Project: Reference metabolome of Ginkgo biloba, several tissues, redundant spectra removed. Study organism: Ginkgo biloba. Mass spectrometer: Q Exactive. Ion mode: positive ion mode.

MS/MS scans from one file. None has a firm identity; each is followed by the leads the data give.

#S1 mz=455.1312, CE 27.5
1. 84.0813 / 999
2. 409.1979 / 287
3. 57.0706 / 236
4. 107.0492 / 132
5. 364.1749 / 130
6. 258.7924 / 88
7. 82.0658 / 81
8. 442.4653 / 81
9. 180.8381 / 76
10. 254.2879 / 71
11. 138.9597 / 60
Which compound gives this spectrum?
Fragments with one fitting formula: 107.0492 C7H7O+, 84.0813 C5H10N+. No confident formula. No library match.

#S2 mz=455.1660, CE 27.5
1. 84.0449 / 999 "C4H6NO+"
2. 57.0707 / 459 "C4H9+"
3. 130.0498 / 217 "C5H8NO3+"
4. 410.1441 / 206 "C19H24NO9+"
5. 70.0658 / 189 "C4H8N+"
6. 392.1333 / 188 "C19H22NO8+"
7. 190.0508 / 135 "C10H8NO3+"
8. 437.1562 / 133 "C20H25N2O9+"
9. 85.0292 / 125 "C4H5O2+"
10. 374.1245 / 92 "C19H20NO7+"
11. 136.0398 / 71 "C7H6NO2+"
12. 56.0504 / 64 "C3H6N+"
13. 86.0970 / 61 "C5H12N+"
14. 208.0607 / 60 "C10H10NO4+"
15. 236.0556 / 58 "C11H10NO5+"
16. 346.1303 / 54
17. 162.0560 / 53 "C9H8NO2+"
18. 152.0348 / 51 "C7H6NO3+"
19. 364.1400 / 50 "C18H22NO7+"
20. 134.0607 / 49 "C8H8NO+"
21. 110.0717 / 48
22. 84.0814 / 46 "C5H10N+"
23. 111.0811 / 46 "C7H11O+"
24. 91.0548 / 42 "C7H7+"
25. 152.0708 / 38
26. 93.0704 / 34
27. 82.0233 / 31
Which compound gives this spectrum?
Tentative composition C20H27N2O10+. Likely class: Carboxylic acids and derivatives. (p = 0.70)

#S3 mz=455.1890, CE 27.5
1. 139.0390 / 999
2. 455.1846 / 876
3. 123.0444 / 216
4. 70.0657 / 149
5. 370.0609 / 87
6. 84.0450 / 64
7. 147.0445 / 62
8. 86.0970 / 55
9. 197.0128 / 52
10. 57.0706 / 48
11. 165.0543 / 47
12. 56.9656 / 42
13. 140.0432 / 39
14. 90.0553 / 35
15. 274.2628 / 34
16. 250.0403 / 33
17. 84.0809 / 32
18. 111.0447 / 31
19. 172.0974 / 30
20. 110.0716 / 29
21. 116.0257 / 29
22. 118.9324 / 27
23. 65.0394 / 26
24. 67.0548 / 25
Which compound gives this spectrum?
Fragments with one fitting formula: 139.0390 C7H7O3+, 123.0444 C7H7O2+, 86.0970 C5H12N+, 84.0450 C4H6NO+, 70.0657 C4H8N+. No confident formula. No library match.

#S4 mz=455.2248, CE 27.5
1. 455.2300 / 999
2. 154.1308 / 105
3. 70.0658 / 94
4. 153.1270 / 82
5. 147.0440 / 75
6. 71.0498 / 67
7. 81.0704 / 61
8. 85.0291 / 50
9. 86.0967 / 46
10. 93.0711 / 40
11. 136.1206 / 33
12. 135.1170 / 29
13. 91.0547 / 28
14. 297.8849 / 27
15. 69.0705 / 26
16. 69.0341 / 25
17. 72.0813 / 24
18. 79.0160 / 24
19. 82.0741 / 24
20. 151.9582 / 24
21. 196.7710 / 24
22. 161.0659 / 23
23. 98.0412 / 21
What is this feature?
Fragments with one fitting formula: 135.1170 C10H15+, 91.0547 C7H7+, 86.0967 C5H12N+, 81.0704 C6H9+, 72.0813 C4H10N+, 69.0705 C5H9+. No confident formula. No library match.

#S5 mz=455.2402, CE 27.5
1. 455.2405 / 999 "C25H36NaO6+ (precursor)"
2. 291.1935 / 106 "C16H28NaO3+"
3. 67.0551 / 86 "C5H7+"
4. 335.2585 / 74 "C21H35O3+"
5. 120.9670 / 70
6. 81.0707 / 66 "C6H9+"
7. 95.0863 / 54 "C7H11+"
8. 131.0505 / 46
9. 219.2764 / 45
10. 56.0156 / 40
11. 54.9616 / 34
Annotation?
Tentative composition C25H36NaO6+. (p = 0.74)

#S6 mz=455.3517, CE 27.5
1. 437.3419 / 999 "C30H45O2+"
2. 245.1533 / 786 "C16H21O2+"
3. 81.0706 / 559 "C6H9+"
4. 93.0705 / 539 "C7H9+"
5. 105.0702 / 536 "C8H9+"
6. 219.1381 / 500 "C14H19O2+"
7. 83.0860 / 485 "C6H11+"
8. 95.0858 / 443 "C7H11+"
9. 107.0859 / 388 "C8H11+"
10. 55.0549 / 374 "C4H7+"
11. 67.0549 / 344 "C5H7+"
12. 147.1169 / 332 "C11H15+"
13. 109.1013 / 295 "C8H13+"
14. 161.1325 / 285 "C12H17+"
15. 111.0806 / 276 "C7H11O+"
16. 57.0707 / 261 "C4H9+"
17. 259.1691 / 261 "C17H23O2+"
18. 123.1170 / 200 "C9H15+"
19. 149.1328 / 187 "C11H17+"
20. 135.1172 / 185 "C10H15+"
21. 145.1014 / 164 "C11H13+"
22. 119.0859 / 163 "C9H11+"
23. 261.1851 / 162 "C17H25O2+"
24. 203.1430 / 161 "C14H19O+"
25. 157.1016 / 160 "C12H13+"
26. 121.0652 / 151 "C8H9O+"
27. 352.9940 / 145
28. 69.0704 / 134 "C5H9+"
29. 121.0196 / 124
30. 121.1015 / 123 "C9H13+"
31. 83.0497 / 122 "C5H7O+"
32. 64.0876 / 106
33. 55.9541 / 102
What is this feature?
Ion C30H47O3+, likely [M+H]+ of C30H46O3; structure open. (p = 0.84)

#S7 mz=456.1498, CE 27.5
1. 72.0815 / 999 "C4H10N+"
2. 60.0452 / 888 "C2H6NO+"
3. 107.0495 / 725 "C7H7O+"
4. 208.0967 / 479 "C11H14NO3+"
5. 228.1342 / 478
6. 106.0655 / 322 "C7H8N+"
7. 131.0492 / 303 "C9H7O+"
8. 148.0755 / 233 "C9H10NO+"
9. 190.0863 / 206 "C11H12NO2+"
10. 117.1025 / 192
11. 86.0971 / 157 "C5H12N+"
12. 116.0708 / 156 "C5H10NO2+"
13. 70.0658 / 136 "C4H8N+"
14. 341.2172 / 98
15. 149.0598 / 92 "C9H9O2+"
16. 229.1547 / 87
17. 79.0548 / 81 "C6H7+"
18. 211.1071 / 76
19. 84.0449 / 69 "C4H6NO+"
20. 194.0813 / 60 "C10H12NO3+"
21. 152.0710 / 44 "C8H10NO2+"
22. 55.0549 / 42 "C4H7+"
23. 103.0546 / 42 "C8H7+"
24. 127.1124 / 42 "C8H15O+"
25. 85.0289 / 39
26. 69.0707 / 30
27. 129.0662 / 23
28. 69.0342 / 22
29. 228.1570 / 21
30. 110.0721 / 20
31. 101.0716 / 19
32. 127.0388 / 19
33. 71.0501 / 18
34. 84.0815 / 17
35. 171.1162 / 17
36. 371.1299 / 16
What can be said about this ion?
Tentative composition C20H26NO11+. (p = 0.61)

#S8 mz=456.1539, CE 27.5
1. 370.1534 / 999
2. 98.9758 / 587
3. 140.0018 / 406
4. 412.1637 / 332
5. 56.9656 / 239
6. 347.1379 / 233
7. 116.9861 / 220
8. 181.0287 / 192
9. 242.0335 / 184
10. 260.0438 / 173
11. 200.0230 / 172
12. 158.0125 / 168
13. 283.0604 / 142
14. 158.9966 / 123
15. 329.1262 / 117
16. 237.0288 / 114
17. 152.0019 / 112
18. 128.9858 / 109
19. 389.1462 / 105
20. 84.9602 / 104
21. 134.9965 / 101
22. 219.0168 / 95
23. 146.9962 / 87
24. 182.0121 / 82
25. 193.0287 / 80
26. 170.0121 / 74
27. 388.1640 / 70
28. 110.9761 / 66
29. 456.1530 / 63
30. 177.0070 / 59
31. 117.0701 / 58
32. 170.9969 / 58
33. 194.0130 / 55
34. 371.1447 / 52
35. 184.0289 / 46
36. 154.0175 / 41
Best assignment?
Losses from the precursor: CO2 to 412.1637, C3H2O3 to 370.1534. Fragments with one fitting formula: 117.0701 C9H9+. No confident formula. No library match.

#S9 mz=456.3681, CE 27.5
1. 67.0549 / 999 "C5H7+"
2. 81.0705 / 999 "C6H9+"
3. 95.0861 / 862 "C7H11+"
4. 251.2001 / 856 "C16H27O2+"
5. 69.0706 / 754 "C5H9+"
6. 109.1016 / 412 "C8H13+"
7. 233.1888 / 354
8. 133.1016 / 221 "C10H13+"
9. 359.2370 / 217
10. 79.0549 / 206 "C6H7+"
11. 438.9094 / 205
12. 107.0855 / 201 "C8H11+"
13. 304.9481 / 196
14. 135.1171 / 188 "C10H15+"
15. 91.0549 / 185 "C7H7+"
16. 260.8757 / 175
17. 123.1172 / 171 "C9H15+"
18. 279.0941 / 158
19. 93.0701 / 155 "C7H9+"
20. 64.0808 / 147
21. 173.8566 / 140
Identity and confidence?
Tentative composition C26H50NO5+. (p = 0.80)

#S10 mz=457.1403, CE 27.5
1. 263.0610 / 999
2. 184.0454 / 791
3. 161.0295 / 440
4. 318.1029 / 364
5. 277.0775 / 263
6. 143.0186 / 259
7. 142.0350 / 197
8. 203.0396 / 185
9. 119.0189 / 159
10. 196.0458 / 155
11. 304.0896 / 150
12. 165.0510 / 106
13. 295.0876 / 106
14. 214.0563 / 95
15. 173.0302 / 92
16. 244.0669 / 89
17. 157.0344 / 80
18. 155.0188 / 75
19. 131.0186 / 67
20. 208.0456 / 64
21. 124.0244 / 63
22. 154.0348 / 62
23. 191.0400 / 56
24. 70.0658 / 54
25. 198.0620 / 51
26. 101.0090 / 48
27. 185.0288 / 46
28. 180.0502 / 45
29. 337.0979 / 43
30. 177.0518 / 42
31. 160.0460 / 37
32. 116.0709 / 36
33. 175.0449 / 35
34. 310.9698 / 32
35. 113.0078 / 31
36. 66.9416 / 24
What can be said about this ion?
Losses from the precursor: C6H10O5 to 295.0876, C6H12O6 to 277.0775. Tentative formulas, best first: C21H26N2NaO6S+ 0.15. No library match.

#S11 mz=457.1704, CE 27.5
1. 425.1432 / 999
2. 361.1276 / 571 "C19H21O7+"
3. 305.1015 / 475 "C16H17O6+"
4. 443.1535 / 448
5. 185.0966 / 445 "C13H13O+"
6. 379.1390 / 410 "C19H23O8+"
7. 95.0860 / 321 "C7H11+"
8. 231.1014 / 294 "C14H15O3+"
9. 199.0759 / 293 "C13H11O2+"
10. 145.0650 / 272 "C10H9O+"
11. 297.1122 / 267 "C18H17O4+"
12. 229.0853 / 261 "C14H13O3+"
13. 145.1016 / 252 "C11H13+"
14. 57.0706 / 249 "C4H9+"
15. 275.0918 / 243 "C15H15O5+"
16. 173.0956 / 235 "C12H13O+"
17. 389.1216 / 227
18. 107.0494 / 226 "C7H7O+"
19. 157.1008 / 226 "C12H13+"
20. 213.0901 / 226
21. 269.1153 / 212
22. 325.1023 / 203
23. 91.0548 / 191 "C7H7+"
24. 105.0705 / 188 "C8H9+"
25. 83.0133 / 187 "C4H3O2+"
26. 343.1196 / 186
27. 69.0706 / 183 "C5H9+"
28. 407.1316 / 178
29. 161.0606 / 177 "C10H9O2+"
30. 177.0548 / 173 "C10H9O3+"
31. 201.0919 / 159 "C13H13O2+"
32. 113.0960 / 154 "C7H13O+"
33. 59.0499 / 152 "C3H7O+"
34. 191.0346 / 150 "C10H7O4+"
35. 81.0706 / 148 "C6H9+"
36. 155.0856 / 148 "C12H11+"
Identity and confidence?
Ion C21H29O11+, likely [M+H]+ of C21H28O11; structure open. (p = 0.94).
Chance of each structure for C21H28O11 [M+H]+: COC1OC(=O)C(O)C12C(C(C)(C)C)C(O)C1OC(=O)C3C4(O)C(C)C(=O)OC4C(O)C132 16%; CC1C(C(C)(C)C)C2(C(O)C(=O)O)C(O)OC34C(=O)OC1C23C(O)C1OC(=O)C(C)C14O 8%; other 76%

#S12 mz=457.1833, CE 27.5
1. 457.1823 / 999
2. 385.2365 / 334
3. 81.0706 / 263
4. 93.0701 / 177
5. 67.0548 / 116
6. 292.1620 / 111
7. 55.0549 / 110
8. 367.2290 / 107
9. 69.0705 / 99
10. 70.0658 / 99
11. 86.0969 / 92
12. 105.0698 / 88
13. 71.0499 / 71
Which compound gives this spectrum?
Fragments with one fitting formula: 105.0698 C8H9+, 93.0701 C7H9+, 86.0969 C5H12N+, 67.0548 C5H7+. No confident formula. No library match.

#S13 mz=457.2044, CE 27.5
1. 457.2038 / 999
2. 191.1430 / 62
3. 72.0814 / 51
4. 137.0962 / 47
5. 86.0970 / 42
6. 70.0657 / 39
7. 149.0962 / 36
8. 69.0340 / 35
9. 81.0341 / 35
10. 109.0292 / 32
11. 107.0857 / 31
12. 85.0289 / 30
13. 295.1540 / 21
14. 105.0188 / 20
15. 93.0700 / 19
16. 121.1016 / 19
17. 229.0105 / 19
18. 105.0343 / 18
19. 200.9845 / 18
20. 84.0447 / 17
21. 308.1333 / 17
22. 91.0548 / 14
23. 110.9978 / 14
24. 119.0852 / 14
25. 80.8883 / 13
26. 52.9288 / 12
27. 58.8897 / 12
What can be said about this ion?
Fragments with one fitting formula: 149.0962 C10H13O+, 137.0962 C9H13O+, 121.1016 C9H13+, 119.0852 C9H11+, 107.0857 C8H11+, 105.0188 C3H5O4+, 93.0700 C7H9+, 91.0548 C7H7+, 86.0970 C5H12N+, 85.0289 C4H5O2+, 84.0447 C4H6NO+, 81.0341 C5H5O+, 72.0814 C4H10N+, 70.0657 C4H8N+, 69.0340 C4H5O+. No confident formula. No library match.

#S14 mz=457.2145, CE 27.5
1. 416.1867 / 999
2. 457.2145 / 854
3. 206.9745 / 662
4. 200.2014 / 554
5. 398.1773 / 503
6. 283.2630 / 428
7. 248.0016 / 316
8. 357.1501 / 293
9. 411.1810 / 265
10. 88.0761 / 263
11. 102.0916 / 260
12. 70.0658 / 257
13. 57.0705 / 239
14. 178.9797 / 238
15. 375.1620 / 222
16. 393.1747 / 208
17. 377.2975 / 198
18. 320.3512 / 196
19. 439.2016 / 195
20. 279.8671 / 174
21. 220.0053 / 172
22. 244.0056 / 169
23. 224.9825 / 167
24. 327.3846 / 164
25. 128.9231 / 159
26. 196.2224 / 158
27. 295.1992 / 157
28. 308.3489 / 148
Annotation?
Fragments with one fitting formula: 102.0916 C5H12NO+, 88.0761 C4H10NO+, 57.0705 C4H9+. No confident formula. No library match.

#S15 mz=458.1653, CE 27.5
1. 458.1666 / 999 "C20H28NO11+ (precursor)"
2. 325.0563 / 515 "C14H13O9+"
3. 177.0551 / 430 "C10H9O3+"
4. 367.0361 / 257
5. 445.4460 / 254
6. 160.1296 / 217
7. 131.0224 / 184
Which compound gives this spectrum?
Tentative composition C20H28NO11+. (p = 0.51).
Chance of each structure for C20H24O11 [M+NH4]+: Cc1cc(=O)oc2cc(OC3OCC(OC4OCC(O)C(O)C4O)C(O)C3O)ccc12 18%; other 82%

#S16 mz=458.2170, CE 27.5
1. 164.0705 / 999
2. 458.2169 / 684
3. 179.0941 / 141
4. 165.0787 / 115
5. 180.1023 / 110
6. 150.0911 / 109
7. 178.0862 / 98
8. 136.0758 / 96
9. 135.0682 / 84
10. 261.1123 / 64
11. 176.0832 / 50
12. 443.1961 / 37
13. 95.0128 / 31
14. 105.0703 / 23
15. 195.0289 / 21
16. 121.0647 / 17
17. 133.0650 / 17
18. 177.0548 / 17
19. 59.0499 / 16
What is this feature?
Tentative formulas, best first: C25H32NO7+ 0.90. Under C25H32NO7+: peaks explained: 261.1123 C15H17O4+, 180.1023 C10H14NO2+, 178.0862 C10H12NO2+, 164.0705 C9H10NO2+, 150.0911 C9H12NO+, 136.0758 C8H10NO+. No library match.
